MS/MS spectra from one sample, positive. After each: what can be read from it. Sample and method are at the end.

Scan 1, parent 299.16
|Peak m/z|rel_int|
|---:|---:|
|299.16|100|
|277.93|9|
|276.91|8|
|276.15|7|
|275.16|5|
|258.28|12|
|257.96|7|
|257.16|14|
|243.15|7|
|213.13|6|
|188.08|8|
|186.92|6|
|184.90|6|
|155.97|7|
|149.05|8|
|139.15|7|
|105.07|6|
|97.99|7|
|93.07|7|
Best ion formula, uncertain: C17H24NaO3+. This ion alone may not settle the call. It comes off at 348 s.

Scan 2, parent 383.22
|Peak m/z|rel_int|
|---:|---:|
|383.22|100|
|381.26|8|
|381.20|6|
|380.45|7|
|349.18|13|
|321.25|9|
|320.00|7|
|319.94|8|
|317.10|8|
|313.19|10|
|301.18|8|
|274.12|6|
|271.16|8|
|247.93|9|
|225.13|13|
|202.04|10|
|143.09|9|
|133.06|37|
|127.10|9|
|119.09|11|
Best ion formula, uncertain: C22H32NaO4+. This ion alone may not settle the call. It comes off at 360 s.

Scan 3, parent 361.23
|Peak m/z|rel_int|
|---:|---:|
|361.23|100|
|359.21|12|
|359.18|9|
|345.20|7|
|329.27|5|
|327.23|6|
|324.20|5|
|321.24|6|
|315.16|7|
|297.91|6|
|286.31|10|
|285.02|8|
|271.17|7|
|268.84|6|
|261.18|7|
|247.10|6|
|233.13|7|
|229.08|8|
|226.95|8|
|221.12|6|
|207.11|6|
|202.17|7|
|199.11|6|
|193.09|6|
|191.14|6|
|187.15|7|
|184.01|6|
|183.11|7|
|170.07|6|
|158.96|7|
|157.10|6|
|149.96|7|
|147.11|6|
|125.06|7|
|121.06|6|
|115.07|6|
Best ion formula, uncertain: C22H33O4+. This scan alone may not settle the call. It comes off at 383 s.

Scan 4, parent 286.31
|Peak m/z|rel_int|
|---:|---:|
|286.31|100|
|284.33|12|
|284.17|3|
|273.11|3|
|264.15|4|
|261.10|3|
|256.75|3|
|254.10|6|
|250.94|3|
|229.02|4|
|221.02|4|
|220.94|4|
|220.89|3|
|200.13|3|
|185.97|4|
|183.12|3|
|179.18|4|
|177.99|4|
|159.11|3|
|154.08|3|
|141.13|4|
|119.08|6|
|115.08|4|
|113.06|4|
Best ion formula, uncertain: C18H40NO+. This scan alone may not settle the call. It comes off at 405 s.

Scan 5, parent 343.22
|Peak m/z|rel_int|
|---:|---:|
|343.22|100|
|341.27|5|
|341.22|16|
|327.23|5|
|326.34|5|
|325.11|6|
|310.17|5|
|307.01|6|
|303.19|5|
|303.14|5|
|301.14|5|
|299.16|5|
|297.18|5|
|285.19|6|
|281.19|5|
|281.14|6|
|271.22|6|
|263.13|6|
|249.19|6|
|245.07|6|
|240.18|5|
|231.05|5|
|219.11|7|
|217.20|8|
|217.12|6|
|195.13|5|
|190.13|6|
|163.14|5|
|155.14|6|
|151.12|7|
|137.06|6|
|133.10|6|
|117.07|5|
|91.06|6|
Best ion formula, uncertain: C20H32NaO3+. This ion alone may not settle the call. It comes off at 406 s.

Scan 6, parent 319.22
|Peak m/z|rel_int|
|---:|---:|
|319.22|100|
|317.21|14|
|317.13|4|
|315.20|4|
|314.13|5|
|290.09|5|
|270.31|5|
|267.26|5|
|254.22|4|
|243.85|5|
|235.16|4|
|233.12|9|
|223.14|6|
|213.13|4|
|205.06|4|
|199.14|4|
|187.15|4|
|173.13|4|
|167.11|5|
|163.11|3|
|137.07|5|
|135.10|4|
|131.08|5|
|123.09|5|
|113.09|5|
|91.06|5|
Best ion formula, uncertain: C20H31O3+. This scan alone may not settle the call. It comes off at 409 s.

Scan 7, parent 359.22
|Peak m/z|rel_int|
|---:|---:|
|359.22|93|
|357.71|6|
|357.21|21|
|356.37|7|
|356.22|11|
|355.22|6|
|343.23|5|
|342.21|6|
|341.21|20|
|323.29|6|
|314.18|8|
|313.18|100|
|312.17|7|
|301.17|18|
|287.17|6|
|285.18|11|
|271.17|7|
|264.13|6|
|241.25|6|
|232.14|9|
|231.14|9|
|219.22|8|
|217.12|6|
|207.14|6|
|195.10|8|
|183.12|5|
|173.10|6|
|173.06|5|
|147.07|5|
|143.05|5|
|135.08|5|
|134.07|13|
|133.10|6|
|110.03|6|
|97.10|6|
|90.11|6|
Best ion formula, uncertain: C20H32NaO4+. This ion alone may not settle the call. It comes off at 422 s.

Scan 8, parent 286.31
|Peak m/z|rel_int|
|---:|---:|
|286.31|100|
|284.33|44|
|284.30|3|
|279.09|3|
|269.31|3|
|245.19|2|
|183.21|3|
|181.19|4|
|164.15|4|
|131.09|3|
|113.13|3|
Best ion formula, uncertain: C18H40NO+. This scan alone may not settle the call. It comes off at 435 s.

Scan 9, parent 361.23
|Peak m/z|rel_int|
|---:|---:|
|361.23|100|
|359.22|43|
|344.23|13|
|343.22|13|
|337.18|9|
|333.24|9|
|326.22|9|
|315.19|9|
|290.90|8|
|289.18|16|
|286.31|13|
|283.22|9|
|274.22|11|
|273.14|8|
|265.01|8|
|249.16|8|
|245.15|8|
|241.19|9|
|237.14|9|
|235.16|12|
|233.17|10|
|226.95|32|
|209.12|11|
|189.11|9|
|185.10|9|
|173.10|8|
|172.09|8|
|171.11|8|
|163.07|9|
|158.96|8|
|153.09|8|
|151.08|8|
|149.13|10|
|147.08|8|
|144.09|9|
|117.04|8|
Best ion formula, uncertain: C20H34NaO4+. This scan alone may not settle the call. It comes off at 445 s.

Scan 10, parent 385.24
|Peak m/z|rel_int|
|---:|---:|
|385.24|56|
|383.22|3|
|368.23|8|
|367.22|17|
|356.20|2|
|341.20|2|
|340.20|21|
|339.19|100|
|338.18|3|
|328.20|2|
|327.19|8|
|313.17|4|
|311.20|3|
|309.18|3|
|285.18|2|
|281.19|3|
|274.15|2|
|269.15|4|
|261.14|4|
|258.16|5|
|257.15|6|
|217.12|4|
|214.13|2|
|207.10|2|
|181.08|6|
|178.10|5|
Ion C22H34NaO4+, likely [M+Na]+ of C22H34O4; structure open. It comes off at 449 s.

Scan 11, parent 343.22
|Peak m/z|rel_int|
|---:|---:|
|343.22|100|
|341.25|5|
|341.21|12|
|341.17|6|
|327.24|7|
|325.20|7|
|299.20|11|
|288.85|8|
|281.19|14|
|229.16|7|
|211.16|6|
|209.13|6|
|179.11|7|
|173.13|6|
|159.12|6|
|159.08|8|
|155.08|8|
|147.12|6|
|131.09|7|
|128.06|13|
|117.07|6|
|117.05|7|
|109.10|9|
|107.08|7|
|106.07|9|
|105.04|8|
Best ion formula, uncertain: C20H32NaO3+. This ion alone may not settle the call. It comes off at 474 s.

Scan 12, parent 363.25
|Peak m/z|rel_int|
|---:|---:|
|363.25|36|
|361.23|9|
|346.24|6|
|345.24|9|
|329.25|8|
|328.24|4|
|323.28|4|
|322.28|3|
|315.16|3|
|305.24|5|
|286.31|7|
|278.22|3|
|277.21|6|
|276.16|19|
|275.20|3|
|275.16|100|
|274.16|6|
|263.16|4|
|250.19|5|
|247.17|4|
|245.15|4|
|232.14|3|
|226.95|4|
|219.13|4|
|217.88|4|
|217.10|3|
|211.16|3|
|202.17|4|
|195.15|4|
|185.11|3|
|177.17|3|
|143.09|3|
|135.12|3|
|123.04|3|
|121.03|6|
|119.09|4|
Ion C20H36NaO4+, likely [M+Na]+ of C20H36O4; structure open. It comes off at 481 s.

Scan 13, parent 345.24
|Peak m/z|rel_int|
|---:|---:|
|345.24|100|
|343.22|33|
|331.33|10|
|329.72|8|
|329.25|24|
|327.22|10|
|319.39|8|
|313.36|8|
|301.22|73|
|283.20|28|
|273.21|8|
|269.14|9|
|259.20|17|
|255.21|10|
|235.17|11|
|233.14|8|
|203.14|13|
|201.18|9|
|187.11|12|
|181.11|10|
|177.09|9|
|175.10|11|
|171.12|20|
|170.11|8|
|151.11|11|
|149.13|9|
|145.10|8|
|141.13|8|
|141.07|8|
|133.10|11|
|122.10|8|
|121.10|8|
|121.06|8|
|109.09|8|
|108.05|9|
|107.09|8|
Best ion formula, uncertain: C22H33O3+. This scan alone may not settle the call. It comes off at 484 s.

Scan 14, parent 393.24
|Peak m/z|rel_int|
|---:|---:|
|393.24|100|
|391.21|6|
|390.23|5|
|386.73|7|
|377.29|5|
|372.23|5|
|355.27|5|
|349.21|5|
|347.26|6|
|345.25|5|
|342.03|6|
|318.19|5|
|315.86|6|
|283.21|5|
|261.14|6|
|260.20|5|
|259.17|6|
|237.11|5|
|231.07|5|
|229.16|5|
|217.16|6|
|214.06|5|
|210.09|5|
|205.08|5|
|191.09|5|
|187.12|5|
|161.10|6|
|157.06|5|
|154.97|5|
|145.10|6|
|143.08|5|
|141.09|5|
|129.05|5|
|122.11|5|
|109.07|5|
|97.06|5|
Best ion formula, uncertain: C24H34NaO3+. This ion alone may not settle the call. It comes off at 487 s.

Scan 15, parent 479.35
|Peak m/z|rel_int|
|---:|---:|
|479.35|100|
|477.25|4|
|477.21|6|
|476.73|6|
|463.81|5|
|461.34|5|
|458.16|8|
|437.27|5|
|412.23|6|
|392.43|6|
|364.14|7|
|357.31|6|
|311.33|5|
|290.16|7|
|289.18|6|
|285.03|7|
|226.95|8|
Best ion formula, uncertain: C30H48NaO3+. This ion alone may not settle the call. It comes off at 527 s.

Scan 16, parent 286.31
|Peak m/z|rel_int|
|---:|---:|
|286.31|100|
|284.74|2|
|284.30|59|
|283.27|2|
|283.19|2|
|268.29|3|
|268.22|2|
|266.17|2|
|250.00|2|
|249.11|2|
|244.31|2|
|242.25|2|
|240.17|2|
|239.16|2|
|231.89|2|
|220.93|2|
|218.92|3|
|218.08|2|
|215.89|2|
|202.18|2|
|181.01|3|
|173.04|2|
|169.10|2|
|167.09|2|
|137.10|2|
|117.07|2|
Best ion formula, uncertain: C18H40NO+. This scan alone may not settle the call. It comes off at 543 s.

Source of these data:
Sample origin: Cyanobacteria
Instrument: maXis
Preparation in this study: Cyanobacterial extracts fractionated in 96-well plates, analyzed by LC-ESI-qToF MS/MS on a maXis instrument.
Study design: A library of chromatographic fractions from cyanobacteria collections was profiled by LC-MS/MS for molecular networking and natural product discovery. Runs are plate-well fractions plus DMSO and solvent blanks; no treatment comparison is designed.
Run details: method: LC-ESI-qToF MS/MS, maXis
Project: Cyanobacteria
